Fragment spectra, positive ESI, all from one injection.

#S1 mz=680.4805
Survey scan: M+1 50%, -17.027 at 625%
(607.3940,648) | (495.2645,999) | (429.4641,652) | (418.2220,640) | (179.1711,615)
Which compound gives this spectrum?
The ion is C42H67NO4P+. This ion alone may not settle the call. RT 265 s. CE 30.

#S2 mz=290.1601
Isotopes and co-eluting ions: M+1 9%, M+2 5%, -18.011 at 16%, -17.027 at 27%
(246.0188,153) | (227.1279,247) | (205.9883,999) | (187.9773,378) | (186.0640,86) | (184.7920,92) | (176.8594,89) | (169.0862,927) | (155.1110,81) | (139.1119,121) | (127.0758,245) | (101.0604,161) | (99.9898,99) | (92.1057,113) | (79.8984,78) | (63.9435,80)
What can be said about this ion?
Best ion formula, uncertain: C13H24NO6+. The call may need more than this one scan. RT 266 s. CE 30.

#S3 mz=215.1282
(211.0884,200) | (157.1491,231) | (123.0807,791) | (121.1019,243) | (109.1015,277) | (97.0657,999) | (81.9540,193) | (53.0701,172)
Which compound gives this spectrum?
Ion C11H19O4+, likely [M+H]+ of C11H18O4; structure open. The spectrum may be mixed. RT 266 s. CE 30.
Peak assignments: 97.0657 C6H9O+ | 109.1015 C8H13+ | 121.1019 C9H13+ (C2H6O4 lost) | 123.0807 C8H11O+ (C3H8O3 lost)

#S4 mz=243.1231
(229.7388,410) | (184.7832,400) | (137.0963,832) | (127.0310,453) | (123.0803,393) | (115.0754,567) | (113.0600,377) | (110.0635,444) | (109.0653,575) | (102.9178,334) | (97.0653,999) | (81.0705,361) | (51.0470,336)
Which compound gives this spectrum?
Best ion formula, uncertain: C12H19O5+. The call may need more than this one scan. The spectrum may be mixed. RT 266 s. CE 30.
Peak assignments: 81.0705 C6H9+ | 97.0653 C6H9O+ | 109.0653 C7H9O+ | 113.0600 C6H9O2+ | 115.0754 C6H11O2+ | 123.0803 C8H11O+ | 137.0963 C9H13O+

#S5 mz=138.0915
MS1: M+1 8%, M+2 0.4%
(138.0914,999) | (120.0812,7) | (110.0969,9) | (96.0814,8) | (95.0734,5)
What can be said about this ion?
Ion C8H12NO+, likely [M+H]+ of C8H11NO; structure open. RT 267 s. CE 30.
Peak assignments: 96.0814 C6H10N+ (C2H2O lost) | 110.0969 C7H12N+ (CO lost) | 120.0812 C8H10N+ (H2O lost) | 138.0914 C8H12NO+ (precursor)

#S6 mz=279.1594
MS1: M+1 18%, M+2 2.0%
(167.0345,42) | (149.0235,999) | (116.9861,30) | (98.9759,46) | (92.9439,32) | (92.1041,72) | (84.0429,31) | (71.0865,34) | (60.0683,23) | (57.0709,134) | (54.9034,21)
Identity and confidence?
Tentatively MEHP, CCCCC(CC)COC(=O)c1ccccc1C(=O)O (C16H22O4, [M+H]+). Class: Benzene and substituted derivatives. RT 267 s. CE 30.
Possible structures for C16H22O4 [M+H]+ (probability): 0.54 MEHP, CCCCC(CC)COC(=O)c1ccccc1C(=O)O | 0.08 Dibutyl phthalate, CCCCOC(=O)c1ccccc1C(=O)OCCCC | 0.06 Octyl hydrogen phthalate, CCCCCCCCOC(=O)c1ccccc1C(=O)O | 0.04 Diisobutyl phthalate, CC(C)COC(=O)c1ccccc1C(=O)OCC(C)C | 0.28 none of these
Peak assignments: 57.0709 C4H9+ | 149.0235 C8H5O3+ | 167.0345 C8H7O4+

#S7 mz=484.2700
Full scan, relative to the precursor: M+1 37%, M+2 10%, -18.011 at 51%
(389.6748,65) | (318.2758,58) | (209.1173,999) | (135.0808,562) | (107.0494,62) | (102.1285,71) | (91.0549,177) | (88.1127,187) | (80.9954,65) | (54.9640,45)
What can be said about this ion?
Ion C28H38NO6+, likely [M+NH4]+ of C28H34O6; structure open. RT 267 s. CE 30.

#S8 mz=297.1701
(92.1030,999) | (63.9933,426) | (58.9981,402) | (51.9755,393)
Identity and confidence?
Best ion formula, uncertain: C16H25O5+. This ion alone may not settle the call. Some main peaks are unassigned, so the spectrum may be mixed. The spectrum may be mixed. RT 268 s. CE 30.

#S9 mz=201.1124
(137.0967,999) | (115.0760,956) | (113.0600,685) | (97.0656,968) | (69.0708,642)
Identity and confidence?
Best ion formula, uncertain: C10H17O4+. The spectrum may be mixed. RT 268 s. CE 30.
Peak assignments: 69.0708 C5H9+ | 97.0656 C6H9O+ | 113.0600 C6H9O2+ (C4H8O2 lost) | 115.0760 C6H11O2+ (C4H6O2 lost) | 137.0967 C9H13O+ (CH2O2 + H2O lost)

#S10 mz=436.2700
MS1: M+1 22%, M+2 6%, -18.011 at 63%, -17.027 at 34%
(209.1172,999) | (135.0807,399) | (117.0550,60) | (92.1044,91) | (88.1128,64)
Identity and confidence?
The ion is C24H38NO6+. This ion alone may not settle the call. RT 268 s. CE 30.

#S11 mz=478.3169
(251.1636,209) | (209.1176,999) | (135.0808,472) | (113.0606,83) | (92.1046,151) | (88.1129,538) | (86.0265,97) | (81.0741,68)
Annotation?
Best ion formula, uncertain: C27H44NO6+. The spectrum may be mixed. RT 269 s. CE 30.
Peak assignments: 113.0606 C6H9O2+ | 135.0808 C9H11O+ | 209.1176 C12H17O3+

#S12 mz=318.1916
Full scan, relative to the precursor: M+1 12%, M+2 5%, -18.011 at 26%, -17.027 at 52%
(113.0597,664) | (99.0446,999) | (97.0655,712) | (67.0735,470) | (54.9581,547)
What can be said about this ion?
Best ion formula, uncertain: C15H28NO6+. This scan alone may not settle the call. RT 269 s. CE 30.
Peak assignments: 97.0655 C6H9O+ | 99.0446 C5H7O2+ | 113.0597 C6H9O2+

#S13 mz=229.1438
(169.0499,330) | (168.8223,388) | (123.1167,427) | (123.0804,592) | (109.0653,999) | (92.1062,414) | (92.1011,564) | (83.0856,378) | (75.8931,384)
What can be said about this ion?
Best ion formula, uncertain: C12H21O4+. The spectrum may be mixed. RT 269 s. CE 30.
Peak assignments: 83.0856 C6H11+ | 109.0653 C7H9O+ | 123.0804 C8H11O+ | 123.1167 C9H15+

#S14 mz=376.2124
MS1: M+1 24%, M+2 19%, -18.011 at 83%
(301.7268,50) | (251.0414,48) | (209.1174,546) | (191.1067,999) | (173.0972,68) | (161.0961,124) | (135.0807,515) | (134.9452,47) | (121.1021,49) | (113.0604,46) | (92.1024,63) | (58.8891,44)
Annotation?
The ion is C21H30NO5+. This ion alone may not settle the call. RT 270 s. CE 30.

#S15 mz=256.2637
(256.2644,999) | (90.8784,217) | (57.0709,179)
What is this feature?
The ion is C16H34NO+. May be an in-source fragment. The spectrum may be mixed. RT 270 s. CE 30.

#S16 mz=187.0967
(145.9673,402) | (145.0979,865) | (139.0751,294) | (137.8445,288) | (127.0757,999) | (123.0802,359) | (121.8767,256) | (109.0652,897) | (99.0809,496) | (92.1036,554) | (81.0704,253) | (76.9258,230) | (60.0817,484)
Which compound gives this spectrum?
Best ion formula, uncertain: C9H15O4+. The spectrum may be mixed. RT 270 s. CE 30.

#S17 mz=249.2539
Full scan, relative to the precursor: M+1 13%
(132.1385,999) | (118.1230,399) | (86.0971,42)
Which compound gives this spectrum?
Low-mass fragments fit 132.1385 C7H18NO+, 118.1230 C6H16NO+. Formula: undetermined. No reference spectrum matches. RT 271 s. CE 30.

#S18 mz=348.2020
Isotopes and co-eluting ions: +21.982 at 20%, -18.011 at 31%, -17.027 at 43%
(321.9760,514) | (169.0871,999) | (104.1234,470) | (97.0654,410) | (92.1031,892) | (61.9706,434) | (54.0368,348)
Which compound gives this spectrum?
Best ion formula, uncertain: C16H30NO7+. Some main peaks are unassigned, so the spectrum may be mixed. RT 271 s. CE 30.

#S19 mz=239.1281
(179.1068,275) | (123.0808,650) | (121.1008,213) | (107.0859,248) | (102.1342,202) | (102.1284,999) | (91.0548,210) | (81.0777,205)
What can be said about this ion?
The ion is C13H19O4+. May be an in-source fragment. The spectrum may be mixed. RT 271 s. CE 30.

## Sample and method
Source: Homo sapiens
Instrument: Thermo Q Exactive Orbitrap
Sample metadata: method: positive ion mode, C18 reversed phase; material: melanoma cells; strain: A375; extract: methanol; chromatography: Reversed phase; Phenomenex Kinetex C18 (30 x 2.1mm,1.7 um)
Data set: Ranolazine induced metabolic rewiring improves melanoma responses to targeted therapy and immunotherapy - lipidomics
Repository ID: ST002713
